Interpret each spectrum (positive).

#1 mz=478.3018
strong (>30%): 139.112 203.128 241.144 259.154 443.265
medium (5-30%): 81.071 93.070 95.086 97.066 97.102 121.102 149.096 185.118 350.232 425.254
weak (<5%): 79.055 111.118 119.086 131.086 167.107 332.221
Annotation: Ion formula probably C23H44NO9+. Observed at 4.9 min.
Annotated peaks: 81.071 C6H9+; 93.070 C7H9+; 95.086 C7H11+; 97.066 C6H9O+; 97.102 C7H13+; 111.118 C8H15+; 121.102 C9H13+; 139.112 C9H15O+; 149.096 C10H13O+; 185.118 C10H17O3+; 203.128 C10H19O4+; 241.144 C13H21O4+; 259.154 C13H23O5+; 425.254 C23H37O7+; 443.265 C23H39O8+

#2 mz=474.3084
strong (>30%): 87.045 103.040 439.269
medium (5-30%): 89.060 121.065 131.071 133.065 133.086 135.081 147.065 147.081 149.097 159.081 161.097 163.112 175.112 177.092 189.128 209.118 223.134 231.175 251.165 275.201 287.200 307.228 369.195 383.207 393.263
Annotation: Likely formula C24H40O8 ([M+NH4]+, ion C24H44NO8+). Observed at 4.9 min.
Annotated peaks: 87.045 C4H7O2+; 89.060 C4H9O2+; 103.040 C4H7O3+; 121.065 C8H9O+; 131.071 C6H11O3+; 133.065 C9H9O+; 133.086 C6H13O3+; 135.081 C9H11O+; 147.065 C6H11O4+; 147.081 C10H11O+; 149.097 C10H13O+; 159.081 C11H11O+; 161.097 C11H13O+; 163.112 C11H15O+; 175.112 C12H15O+; 177.092 C11H13O2+; 189.128 C13H17O+; 209.118 C12H17O3+; 223.134 C13H19O3+; 231.175 C16H23O+; 251.165 C15H23O3+; 307.228 C19H31O3+; 439.269 C24H39O7+

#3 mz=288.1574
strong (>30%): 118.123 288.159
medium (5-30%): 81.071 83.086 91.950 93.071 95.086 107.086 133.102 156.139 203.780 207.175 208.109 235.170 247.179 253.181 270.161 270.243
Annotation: Likely formula C15H23NO3 ([M+Na]+, ion C15H23NNaO3+). Another ion of the same compound would help confirm this. Observed at 5.0 min.
Annotated peaks: 81.071 C6H9+; 83.086 C6H11+; 93.071 C7H9+; 95.086 C7H11+; 107.086 C8H11+; 118.123 C6H16NO+; 133.102 C10H13+; 156.139 C9H18NO+; 207.175 C14H23O+; 235.170 C15H23O2+; 288.159 precursor

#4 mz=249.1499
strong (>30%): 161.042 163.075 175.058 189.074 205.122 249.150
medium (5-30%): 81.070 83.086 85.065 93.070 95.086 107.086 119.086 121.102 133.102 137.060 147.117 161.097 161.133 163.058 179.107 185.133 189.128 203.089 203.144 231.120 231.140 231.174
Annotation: Ion formula C15H21O3+; adduct and structure open. Observed at 5.0 min.
Annotated peaks: 81.070 C6H9+; 83.086 C6H11+; 85.065 C5H9O+; 93.070 C7H9+; 95.086 C7H11+; 107.086 C8H11+; 119.086 C9H11+; 121.102 C9H13+; 133.102 C10H13+; 137.060 C8H9O2+; 147.117 C11H15+; 161.097 C11H13O+; 161.133 C12H17+; 163.075 C10H11O2+; 179.107 C11H15O2+; 185.133 C14H17+; 189.128 C13H17O+; 203.144 C14H19O+; 205.122 C13H17O2+; 249.150 precursor

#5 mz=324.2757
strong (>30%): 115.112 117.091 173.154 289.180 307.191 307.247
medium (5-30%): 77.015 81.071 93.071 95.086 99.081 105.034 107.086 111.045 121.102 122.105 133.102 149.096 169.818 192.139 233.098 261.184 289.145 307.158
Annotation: By mass alone: 121.102 C9H13+, 117.091 C6H13O2+, 115.112 C7H15O+, 111.045 C6H7O2+, 107.086 C8H11+, 95.086 C7H11+, 93.071 C7H9+, 81.071 C6H9+. Observed at 5.1 min.

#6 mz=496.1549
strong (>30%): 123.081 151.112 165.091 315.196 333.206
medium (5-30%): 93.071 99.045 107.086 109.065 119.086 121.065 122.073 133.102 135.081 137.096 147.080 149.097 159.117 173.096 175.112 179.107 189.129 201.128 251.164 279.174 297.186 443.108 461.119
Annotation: Mass differences fit H2O + NH3 to 461.119. By mass alone: 159.117 C12H15+, 149.097 C10H13O+, 137.096 C9H13O+, 133.102 C10H13+, 123.081 C8H11O+, 121.065 C8H9O+, 119.086 C9H11+, 109.065 C7H9O+, 107.086 C8H11+, 99.045 C5H7O2+, 93.071 C7H9+. Observed at 5.1 min.

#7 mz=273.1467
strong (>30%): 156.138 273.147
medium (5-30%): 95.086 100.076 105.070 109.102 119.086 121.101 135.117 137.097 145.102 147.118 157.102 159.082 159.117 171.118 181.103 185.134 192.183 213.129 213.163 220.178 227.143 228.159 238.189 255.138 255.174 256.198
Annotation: Ion formula probably C15H22NaO3+. Observed at 5.1 min.

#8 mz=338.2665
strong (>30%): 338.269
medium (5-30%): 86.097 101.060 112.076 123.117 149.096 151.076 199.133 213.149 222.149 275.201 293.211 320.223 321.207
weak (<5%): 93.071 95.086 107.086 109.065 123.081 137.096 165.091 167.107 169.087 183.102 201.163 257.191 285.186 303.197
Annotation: By mass alone: 123.117 C9H15+, 123.081 C8H11O+, 112.076 C6H10NO+, 109.065 C7H9O+, 107.086 C8H11+, 101.060 C5H9O2+, 95.086 C7H11+, 93.071 C7H9+, 86.097 C5H12N+. Observed at 5.1 min.

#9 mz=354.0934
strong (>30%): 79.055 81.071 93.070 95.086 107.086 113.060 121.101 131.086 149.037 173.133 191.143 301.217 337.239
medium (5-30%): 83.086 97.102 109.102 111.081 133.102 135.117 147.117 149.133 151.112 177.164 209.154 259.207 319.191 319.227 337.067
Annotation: Mass differences fit NH3 to 337.067. Tentative formulas, best first: C15H17FN3O4S+ (score 0.87, explains 84%); C17H21ClNO3S+ (score 0.10, explains 88%). Top candidate: [M+H]+ of C15H16FN3O4S. Under C15H17FN3O4S+: peaks explained: 337.067 C15H14FN2O4S+, 173.133 C13H17+, 151.112 C10H15O+, 149.037 C4H6FN2O3+, 147.117 C11H15+, 135.117 C10H15+, 133.102 C10H13+, 131.086 C10H11+, 121.101 C9H13+, 113.060 C6H9O2+, 111.081 C7H11O+, 109.102 C8H13+, 107.086 C8H11+, 97.102 C7H13+, 95.086 C7H11+, 83.086 C6H11+, 81.071 C6H9+. Observed at 5.3 min.

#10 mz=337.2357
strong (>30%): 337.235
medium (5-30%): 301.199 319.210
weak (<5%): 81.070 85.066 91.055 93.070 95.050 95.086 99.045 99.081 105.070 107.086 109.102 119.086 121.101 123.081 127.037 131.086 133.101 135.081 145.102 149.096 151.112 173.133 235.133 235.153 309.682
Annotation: Ion formula C18H34NaO4+; adduct and structure open. Another ion of the same compound would help confirm this. Observed at 5.3 min.
Annotated peaks: 81.070 C6H9+; 85.066 C5H9O+; 91.055 C7H7+; 93.070 C7H9+; 95.050 C6H7O+; 95.086 C7H11+; 99.045 C5H7O2+; 99.081 C6H11O+; 105.070 C8H9+; 107.086 C8H11+; 109.102 C8H13+; 119.086 C9H11+; 121.101 C9H13+; 123.081 C8H11O+; 127.037 C4H8NaO3+; 131.086 C10H11+; 133.101 C10H13+; 135.081 C9H11O+; 145.102 C11H13+; 149.096 C10H13O+; 151.112 C10H15O+; 173.133 C13H17+; 337.235 precursor

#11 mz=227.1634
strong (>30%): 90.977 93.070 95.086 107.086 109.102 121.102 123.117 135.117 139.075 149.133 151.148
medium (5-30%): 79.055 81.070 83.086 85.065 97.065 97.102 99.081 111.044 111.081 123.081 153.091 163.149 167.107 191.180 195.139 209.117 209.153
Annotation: Ion formula probably C13H23O3+. Observed at 5.4 min.
Annotated peaks: 79.055 C6H7+; 81.070 C6H9+; 83.086 C6H11+; 85.065 C5H9O+; 93.070 C7H9+; 95.086 C7H11+; 97.065 C6H9O+; 97.102 C7H13+; 99.081 C6H11O+; 107.086 C8H11+; 109.102 C8H13+; 111.044 C6H7O2+; 111.081 C7H11O+; 121.102 C9H13+; 123.081 C8H11O+; 123.117 C9H15+; 135.117 C10H15+; 139.075 C8H11O2+; 149.133 C11H17+; 151.148 C11H19+; 153.091 C9H13O2+; 163.149 C12H19+; 167.107 C10H15O2+; 195.139 C12H19O2+

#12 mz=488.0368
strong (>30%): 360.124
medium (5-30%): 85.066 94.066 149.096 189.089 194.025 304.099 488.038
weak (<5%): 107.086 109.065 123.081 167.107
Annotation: By mass alone: 94.066 C6H8N+, 85.066 C5H9O+. Observed at 5.5 min.

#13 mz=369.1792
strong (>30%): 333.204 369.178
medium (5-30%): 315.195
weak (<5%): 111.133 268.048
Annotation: Likely formula C18H31ClO4 ([M+Na]+, ion C18H31ClNaO4+). A better scan would help confirm this. Observed at 5.5 min.
Annotated peaks: 333.204 C18H30NaO4+; 369.178 precursor

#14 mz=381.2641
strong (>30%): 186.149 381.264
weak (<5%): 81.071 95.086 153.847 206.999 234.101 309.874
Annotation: Ion formula probably C22H37O5+. A better scan would help confirm this. Observed at 5.6 min.

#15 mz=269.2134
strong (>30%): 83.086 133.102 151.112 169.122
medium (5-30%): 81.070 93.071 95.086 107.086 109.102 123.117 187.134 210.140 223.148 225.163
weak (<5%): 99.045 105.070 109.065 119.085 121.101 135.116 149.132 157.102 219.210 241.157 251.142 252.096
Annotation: By mass alone: 109.102 C8H13+, 95.086 C7H11+, 93.071 C7H9+, 83.086 C6H11+, 81.070 C6H9+. Observed at 5.7 min.

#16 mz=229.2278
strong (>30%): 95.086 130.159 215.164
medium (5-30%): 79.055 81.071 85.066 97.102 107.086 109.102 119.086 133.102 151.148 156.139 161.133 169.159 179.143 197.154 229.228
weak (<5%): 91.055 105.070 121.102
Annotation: Ion formula probably C13H29N2O+. The call may need more than this one scan. Observed at 5.7 min.
Annotated peaks: 79.055 C6H7+; 81.071 C6H9+; 85.066 C5H9O+; 95.086 C7H11+; 97.102 C7H13+; 105.070 C8H9+; 107.086 C8H11+; 109.102 C8H13+; 119.086 C9H11+; 121.102 C9H13+; 130.159 C8H20N+; 151.148 C11H19+; 156.139 C9H18NO+; 169.159 C11H21O+; 229.228 precursor

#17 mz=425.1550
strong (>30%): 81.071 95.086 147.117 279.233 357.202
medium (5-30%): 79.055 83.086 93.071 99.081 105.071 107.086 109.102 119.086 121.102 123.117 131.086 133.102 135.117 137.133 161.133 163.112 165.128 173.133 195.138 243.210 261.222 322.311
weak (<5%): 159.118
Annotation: By mass alone: 173.133 C13H17+, 163.112 C11H15O+, 161.133 C12H17+, 147.117 C11H15+, 137.133 C10H17+, 135.117 C10H15+, 133.102 C10H13+, 131.086 C10H11+, 123.117 C9H15+, 121.102 C9H13+, 119.086 C9H11+, 109.102 C8H13+, 107.086 C8H11+, 105.071 C8H9+, 99.081 C6H11O+, 95.086 C7H11+, 93.071 C7H9+, 83.086 C6H11+, 81.071 C6H9+, 79.055 C6H7+. Observed at 5.8 min.

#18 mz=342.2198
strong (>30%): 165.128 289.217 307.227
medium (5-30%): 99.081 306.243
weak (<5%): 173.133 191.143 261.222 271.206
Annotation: By mass alone: 99.081 C6H11O+. Tentative formulas, best first: C17H32N3O2S+ (score 0.21, explains 89%). Observed at 5.8 min.

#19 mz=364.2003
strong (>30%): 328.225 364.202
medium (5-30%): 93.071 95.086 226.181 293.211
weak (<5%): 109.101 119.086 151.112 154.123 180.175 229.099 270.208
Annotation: Mass differences fit HCl to 328.225. By mass alone: 95.086 C7H11+, 93.071 C7H9+. Observed at 5.8 min.

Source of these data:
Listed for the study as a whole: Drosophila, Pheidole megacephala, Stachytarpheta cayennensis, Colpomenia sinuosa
MS platform: Q Exactive
Sample: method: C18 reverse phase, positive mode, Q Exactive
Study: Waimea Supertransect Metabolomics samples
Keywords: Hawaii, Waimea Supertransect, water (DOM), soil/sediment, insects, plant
